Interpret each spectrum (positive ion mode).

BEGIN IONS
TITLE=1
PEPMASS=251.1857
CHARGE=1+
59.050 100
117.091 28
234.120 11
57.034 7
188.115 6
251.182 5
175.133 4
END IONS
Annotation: Tentatively Tetrapropylene glycol, CC(O)COC(C)COC(C)COC(C)CO or a related isomer (C12H26O5, [M+H]+). Class: Organooxygen compounds. Elutes at 33.8 min.
Peak assignments: 117.091: C6H13O2+ | 59.050: C3H7O+ | 57.034: C3H5O+
Candidates for C12H26O5 [M+H]+, with the chance of each: Tetrapropylene glycol, CC(O)COC(C)COC(C)COC(C)CO (0.47) | CC(O)COCC(C)OC(C)COCC(C)O (0.07) | 1-[2-[2-(2-hydroxypropoxy)propoxy]propoxy]propan-2-ol, CC(O)COCC(C)OCC(C)OCC(C)O (0.06) | 3-[3-[3-(3-hydroxypropoxy)propoxy]propoxy]propan-1-ol, OCCCOCCCOCCCOCCCO (0.04) | none of these (0.36)

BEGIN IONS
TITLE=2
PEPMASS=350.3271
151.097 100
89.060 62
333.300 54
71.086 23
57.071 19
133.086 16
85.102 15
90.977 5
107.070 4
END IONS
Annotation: Tentatively 2-[2-(2-tridecoxyethoxy)ethoxy]ethanol, CCCCCCCCCCCCCOCCOCCOCCO or a related isomer (C19H40O4, [M+NH4]+). Elutes at 33.9 min.
Peak assignments: 333.300: C19H41O4+ (loss of NH3) | 151.097: C6H15O4+ | 85.102: C6H13+ | 71.086: C5H11+ | 57.071: C4H9+
Candidates for C19H40O4 [M+NH4]+, with the chance of each: 2-[2-(2-tridecoxyethoxy)ethoxy]ethanol, CCCCCCCCCCCCCOCCOCCOCCO (0.19) | 2-[2-[2-(11-methyldodecoxy)ethoxy]ethoxy]ethanol, CC(C)CCCCCCCCCCOCCOCCOCCO (0.05) | none of these (0.76)

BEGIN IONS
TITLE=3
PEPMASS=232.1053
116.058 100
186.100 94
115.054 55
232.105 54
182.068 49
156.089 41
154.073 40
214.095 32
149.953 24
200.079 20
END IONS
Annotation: Ion formula C14H15O3+; adduct and structure open. The selected precursor is its M+1 isotope peak. Elutes at 34.0 min.

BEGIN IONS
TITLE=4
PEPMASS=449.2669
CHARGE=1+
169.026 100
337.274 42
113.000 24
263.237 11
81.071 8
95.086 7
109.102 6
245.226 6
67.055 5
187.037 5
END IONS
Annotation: Likely formula C22H41O7P ([M+H]+, ion C22H42O7P+). Class: Glycerophospholipids. Elutes at 34.2 min.
Peak assignments: 337.274: C21H37O3+ | 263.237: C18H31O+ | 245.226: C18H29+ | 187.037: C4H12O6P+ | 169.026: C4H10O5P+ | 113.000: CH6O4P+ | 109.102: C8H13+ | 95.086: C7H11+ | 81.071: C6H9+ | 67.055: C5H7+
Candidates for C22H41O7P [M+H]+, with the chance of each: CCCCCC=CCC=CCCCCCCCC(=O)OCC(O)COP(=O)(O)OC (0.46) | CCCCCC=CCC=CCCCCCCCC(=O)OC(CO)COP(=O)(O)OC (in silico) (0.06) | none of these (0.48)

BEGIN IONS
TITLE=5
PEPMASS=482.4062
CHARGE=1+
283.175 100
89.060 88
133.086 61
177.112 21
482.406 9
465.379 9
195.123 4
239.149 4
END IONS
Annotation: Likely formula C25H52O7 ([M+NH4]+, ion C25H56NO7+). Class: Organooxygen compounds. Elutes at 34.5 min.
Peak assignments: 482.406: C25H56NO7+ (precursor) | 465.379: C25H53O7+ (loss of NH3) | 283.175: C12H27O7+ | 195.123: C8H19O5+
Candidates for C25H52O7 [M+NH4]+, with the chance of each: CCCCCCCCCCCCCOCCOCCOCCOCCOCCOCCO (0.16) | CCCCCCCCCCCC(C)OCCOCCOCCOCCOCCOCCO (in silico) (0.08) | none of these (0.76)

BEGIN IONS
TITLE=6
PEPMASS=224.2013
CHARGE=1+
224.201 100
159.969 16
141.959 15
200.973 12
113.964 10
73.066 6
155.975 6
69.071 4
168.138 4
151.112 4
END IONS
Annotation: Ion formula C14H26NO+; adduct and structure open. Elutes at 34.5 min.

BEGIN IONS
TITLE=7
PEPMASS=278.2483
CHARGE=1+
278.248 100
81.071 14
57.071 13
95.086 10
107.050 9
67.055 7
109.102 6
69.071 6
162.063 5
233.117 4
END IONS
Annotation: Tentatively the lipid FA 14:3 amide of isobutylamine (C18H31NO, [M+H]+). Elutes at 34.7 min.
Peak assignments: 278.248: C18H32NO+ (precursor) | 109.102: C8H13+ | 107.050: C7H7O+ | 95.086: C7H11+ | 81.071: C6H9+ | 69.071: C5H9+ | 67.055: C5H7+ | 57.071: C4H9+

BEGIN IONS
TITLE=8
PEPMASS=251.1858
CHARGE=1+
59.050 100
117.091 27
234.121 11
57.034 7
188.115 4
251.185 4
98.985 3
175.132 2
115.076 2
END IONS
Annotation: Tentatively Tetrapropylene glycol, CC(O)COC(C)COC(C)COC(C)CO or a related isomer (C12H26O5, [M+H]+). Class: Organooxygen compounds. Elutes at 34.9 min.
Peak assignments: 251.185: C12H27O5+ (precursor) | 117.091: C6H13O2+ | 59.050: C3H7O+ | 57.034: C3H5O+
Candidates for C12H26O5 [M+H]+, with the chance of each: Tetrapropylene glycol, CC(O)COC(C)COC(C)COC(C)CO (0.47) | CC(O)COCC(C)OC(C)COCC(C)O (0.07) | 1-[2-[2-(2-hydroxypropoxy)propoxy]propoxy]propan-2-ol, CC(O)COCC(C)OCC(C)OCC(C)O (0.06) | 3-[3-[3-(3-hydroxypropoxy)propoxy]propoxy]propan-1-ol, OCCCOCCCOCCCOCCCO (0.04) | none of these (0.36)

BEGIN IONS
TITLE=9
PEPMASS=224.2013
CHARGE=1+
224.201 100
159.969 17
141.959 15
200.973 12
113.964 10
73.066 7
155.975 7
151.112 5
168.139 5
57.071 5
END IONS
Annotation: Ion formula C14H26NO+; adduct and structure open. Elutes at 35.4 min.

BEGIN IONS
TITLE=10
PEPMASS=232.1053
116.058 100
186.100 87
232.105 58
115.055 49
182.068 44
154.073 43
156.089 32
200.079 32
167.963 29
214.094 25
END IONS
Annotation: Ion formula C14H15O3+; adduct and structure open. The selected precursor is its M+1 isotope peak. Elutes at 35.7 min.

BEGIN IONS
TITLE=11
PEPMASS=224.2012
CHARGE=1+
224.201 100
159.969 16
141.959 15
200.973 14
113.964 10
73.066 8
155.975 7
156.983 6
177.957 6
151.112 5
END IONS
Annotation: Ion formula C14H26NO+; adduct and structure open. Elutes at 36.2 min.

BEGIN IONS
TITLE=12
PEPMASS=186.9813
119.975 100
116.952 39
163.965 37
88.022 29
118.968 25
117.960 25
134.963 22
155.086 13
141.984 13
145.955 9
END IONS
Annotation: Reads as inorganic or metal-containing ion. Elutes at 36.3 min.

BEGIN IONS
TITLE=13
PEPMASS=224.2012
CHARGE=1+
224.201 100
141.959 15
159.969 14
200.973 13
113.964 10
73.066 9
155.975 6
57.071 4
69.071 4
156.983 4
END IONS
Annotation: Ion formula C14H26NO+; adduct and structure open. Elutes at 37.0 min.

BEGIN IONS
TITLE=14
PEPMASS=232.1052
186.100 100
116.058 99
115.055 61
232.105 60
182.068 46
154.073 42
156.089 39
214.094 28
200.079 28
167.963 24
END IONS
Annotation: Ion formula C14H15O3+; adduct and structure open. The selected precursor is its M+1 isotope peak. Elutes at 37.8 min.

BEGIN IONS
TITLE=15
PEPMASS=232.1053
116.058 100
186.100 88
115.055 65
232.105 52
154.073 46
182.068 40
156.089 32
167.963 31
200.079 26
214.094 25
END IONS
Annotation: Ion formula C14H15O3+; adduct and structure open. The selected precursor is its M+1 isotope peak. Elutes at 38.3 min.

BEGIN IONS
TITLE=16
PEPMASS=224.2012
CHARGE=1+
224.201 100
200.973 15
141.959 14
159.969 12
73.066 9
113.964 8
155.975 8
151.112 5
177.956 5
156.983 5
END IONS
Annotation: Ion formula C14H26NO+; adduct and structure open. Elutes at 38.3 min.

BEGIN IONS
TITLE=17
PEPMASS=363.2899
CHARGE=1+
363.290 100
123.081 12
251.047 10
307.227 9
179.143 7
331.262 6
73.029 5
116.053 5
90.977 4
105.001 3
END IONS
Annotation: Tentative composition C23H39O3+. Elutes at 38.5 min.
Peak assignments: 363.290: C23H39O3+ (precursor) | 307.227: C19H31O3+ (loss of C4H8) | 179.143: C12H19O+ | 123.081: C8H11O+ | 73.029: C3H5O2+
Candidates for C23H38O3 [M+H]+, with the chance of each: CC1(C)OCC2(CCC3C4(C)CCCC(C)(C)C4CCC3(C)C2C=O)O1 (0.07) | C=C1CCC2C(OC(C)=O)C(C3(C)CCC(C)CC3CCO)CCC12C (0.06) | CCOC(=O)CC(=O)C(C)CCC=C(C)CCC=C(C)CCC=C(C)C (0.04) | none of these (0.83)

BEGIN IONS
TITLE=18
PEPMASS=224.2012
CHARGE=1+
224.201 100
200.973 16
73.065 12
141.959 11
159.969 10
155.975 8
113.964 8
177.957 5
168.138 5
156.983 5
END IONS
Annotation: Ion formula C14H26NO+; adduct and structure open. Elutes at 39.0 min.

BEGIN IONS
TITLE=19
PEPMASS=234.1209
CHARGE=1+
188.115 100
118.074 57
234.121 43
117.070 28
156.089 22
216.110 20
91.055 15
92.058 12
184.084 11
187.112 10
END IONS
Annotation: Ion formula C14H17O3+; adduct and structure open. The selected precursor is its M+1 isotope peak. Elutes at 39.6 min.

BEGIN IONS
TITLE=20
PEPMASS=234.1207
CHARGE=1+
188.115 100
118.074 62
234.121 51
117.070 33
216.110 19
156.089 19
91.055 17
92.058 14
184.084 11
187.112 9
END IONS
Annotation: Ion formula C14H17O3+; adduct and structure open. The selected precursor is its M+1 isotope peak. Elutes at 40.1 min.

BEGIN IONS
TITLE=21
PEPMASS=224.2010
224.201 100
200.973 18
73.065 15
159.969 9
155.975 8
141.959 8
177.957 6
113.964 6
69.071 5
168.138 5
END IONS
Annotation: Ion formula C14H26NO+; adduct and structure open. Elutes at 40.5 min.

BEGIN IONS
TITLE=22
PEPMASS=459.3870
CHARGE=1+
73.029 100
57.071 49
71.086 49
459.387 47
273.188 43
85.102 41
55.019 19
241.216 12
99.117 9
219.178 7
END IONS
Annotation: Fragments with one fitting formula: 99.117 C7H15+. Elutes at 40.6 min.

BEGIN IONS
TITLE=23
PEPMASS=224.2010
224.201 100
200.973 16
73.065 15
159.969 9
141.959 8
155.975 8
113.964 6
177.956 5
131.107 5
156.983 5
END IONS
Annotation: Ion formula C14H26NO+; adduct and structure open. Elutes at 40.8 min.

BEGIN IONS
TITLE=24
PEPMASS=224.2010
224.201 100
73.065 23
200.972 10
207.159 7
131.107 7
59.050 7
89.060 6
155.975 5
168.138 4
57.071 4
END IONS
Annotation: Tentatively the lipid FA 10:2 amide of isobutylamine (C14H25NO, [M+H]+). Elutes at 41.3 min.

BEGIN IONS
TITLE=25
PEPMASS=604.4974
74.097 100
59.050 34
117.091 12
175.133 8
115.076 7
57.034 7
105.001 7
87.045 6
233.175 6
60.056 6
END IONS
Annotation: Fragments with one fitting formula: 117.091 C6H13O2+, 115.076 C6H11O2+. Elutes at 41.9 min.

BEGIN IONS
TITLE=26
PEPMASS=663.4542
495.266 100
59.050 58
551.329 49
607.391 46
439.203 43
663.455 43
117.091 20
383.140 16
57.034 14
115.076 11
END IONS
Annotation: [M+H]+ of C42H63O4P, probably Tris(2,4-di-tert-butylphenyl)phosphate, CC(C)(C)c1ccc(OP(=O)(Oc2ccc(C(C)(C)C)cc2C(C)(C)C)Oc2ccc(C(C)(C)C)cc2C(C)(C)C)c(C(C)(C)C)c1. Class: Organic phosphoric acids and derivatives. Elutes at 42.8 min.
Peak assignments: 663.455: C42H64O4P+ (precursor) | 607.391: C38H56O4P+ (loss of C4H8) | 551.329: C34H48O4P+ | 495.266: C30H40O4P+ | 439.203: C26H32O4P+ | 383.140: C22H24O4P+ | 59.050: C3H7O+ | 57.034: C3H5O+
Candidates for C42H63O4P [M+H]+, with the chance of each: Tris(2,4-di-tert-butylphenyl)phosphate, CC(C)(C)c1ccc(OP(=O)(Oc2ccc(C(C)(C)C)cc2C(C)(C)C)Oc2ccc(C(C)(C)C)cc2C(C)(C)C)c(C(C)(C)C)c1 (0.87) | none of these (0.13)

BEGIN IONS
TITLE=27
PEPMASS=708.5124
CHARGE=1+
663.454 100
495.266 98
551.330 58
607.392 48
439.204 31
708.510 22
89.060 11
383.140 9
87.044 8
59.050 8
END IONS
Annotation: Candidate ion formulas, none certain: C44H71NO4P+ (79% of fragment height). Mass differences fit C2H7N to 663.454. Fragments with one fitting formula: 89.060 C4H9O2+, 87.044 C4H7O2+. Elutes at 42.9 min.

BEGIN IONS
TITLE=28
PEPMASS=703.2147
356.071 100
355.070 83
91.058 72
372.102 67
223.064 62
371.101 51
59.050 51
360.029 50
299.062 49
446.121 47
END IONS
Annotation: Reads as siloxane background ion. Elutes at 43.0 min.

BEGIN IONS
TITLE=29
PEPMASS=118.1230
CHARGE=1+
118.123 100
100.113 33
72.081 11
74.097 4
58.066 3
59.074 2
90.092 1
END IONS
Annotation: [M+H]+ of C6H15NO, probably N,N-Diethylethanolamine, CCN(CC)CCO. Class: Organonitrogen compounds. Elutes at 45.0 min.
Peak assignments: 118.123: C6H16NO+ (precursor) | 100.113: C6H14N+ (loss of H2O) | 74.097: C4H12N+ (loss of C2H4O) | 72.081: C4H10N+ (loss of C2H6O) | 58.066: C3H8N+ (loss of C3H8O)
Candidates for C6H15NO [M+H]+, with the chance of each: N,N-Diethylethanolamine, CCN(CC)CCO (0.90) | none of these (0.10)

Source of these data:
Organism: Piper auritum
Instrument: Q Exactive
Material: stem
Project: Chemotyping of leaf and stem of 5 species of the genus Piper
